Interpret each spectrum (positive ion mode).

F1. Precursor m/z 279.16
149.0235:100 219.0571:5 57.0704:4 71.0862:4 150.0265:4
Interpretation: Formula: undetermined. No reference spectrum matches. tR 8 s.

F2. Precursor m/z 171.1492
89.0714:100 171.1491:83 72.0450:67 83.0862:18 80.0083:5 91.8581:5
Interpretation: Low-mass fragments fit 89.0714 C3H9N2O+, 83.0862 C6H11+, 72.0450 C3H6NO+. Formula: undetermined. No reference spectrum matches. tR 11 s.

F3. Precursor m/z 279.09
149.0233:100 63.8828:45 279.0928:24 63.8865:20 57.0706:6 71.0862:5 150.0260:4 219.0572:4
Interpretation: Low-mass fragments fit 71.0862 C5H11+, 57.0706 C4H9+. Formula: undetermined. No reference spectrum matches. tR 13 s.

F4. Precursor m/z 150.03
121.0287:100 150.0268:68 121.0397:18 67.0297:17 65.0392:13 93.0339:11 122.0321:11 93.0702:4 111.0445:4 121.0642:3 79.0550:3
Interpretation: Low-mass fragments fit 93.0339 C6H5O+, 67.0297 C3H3N2+. Formula: undetermined. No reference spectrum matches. tR 18 s.

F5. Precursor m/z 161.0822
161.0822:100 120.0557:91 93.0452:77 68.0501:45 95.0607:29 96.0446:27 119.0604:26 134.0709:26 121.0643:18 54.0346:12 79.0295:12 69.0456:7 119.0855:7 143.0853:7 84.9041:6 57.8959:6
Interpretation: Low-mass fragments fit 120.0557 C6H6N3+, 119.0855 C9H11+, 119.0604 C7H7N2+, 96.0446 C5H6NO+, 93.0452 C5H5N2+, 79.0295 C4H3N2+, 68.0501 C4H6N+. Formula: undetermined. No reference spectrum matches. tR 18 s.

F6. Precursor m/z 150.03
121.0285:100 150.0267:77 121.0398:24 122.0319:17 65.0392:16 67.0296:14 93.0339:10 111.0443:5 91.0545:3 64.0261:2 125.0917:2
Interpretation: Low-mass fragments fit 93.0339 C6H5O+, 67.0296 C3H3N2+. Formula: undetermined. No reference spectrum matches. tR 23 s.

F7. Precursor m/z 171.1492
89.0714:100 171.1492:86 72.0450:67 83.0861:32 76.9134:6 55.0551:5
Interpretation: Low-mass fragments fit 89.0714 C3H9N2O+, 83.0861 C6H11+, 72.0450 C3H6NO+. Formula: undetermined. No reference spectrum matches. tR 25 s.

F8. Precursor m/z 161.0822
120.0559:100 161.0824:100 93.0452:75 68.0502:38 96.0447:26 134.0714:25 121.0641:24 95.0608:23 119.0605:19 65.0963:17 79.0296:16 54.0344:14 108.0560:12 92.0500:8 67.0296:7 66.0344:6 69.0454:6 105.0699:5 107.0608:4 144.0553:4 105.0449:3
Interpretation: Low-mass fragments fit 134.0714 C7H8N3+, 120.0559 C6H6N3+, 119.0605 C7H7N2+, 96.0447 C5H6NO+, 95.0608 C5H7N2+, 93.0452 C5H5N2+, 79.0296 C4H3N2+, 54.0344 C3H4N+. Formula: undetermined. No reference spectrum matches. tR 31 s.

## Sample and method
Sample origin: Euphorbiaceae
Instrument: Q-Exactive Plus
Preparation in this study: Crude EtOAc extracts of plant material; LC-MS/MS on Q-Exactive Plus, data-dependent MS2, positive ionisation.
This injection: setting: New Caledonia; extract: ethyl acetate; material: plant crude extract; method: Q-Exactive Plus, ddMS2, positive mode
Dataset: New Caledonian Euphorbiaceae part2
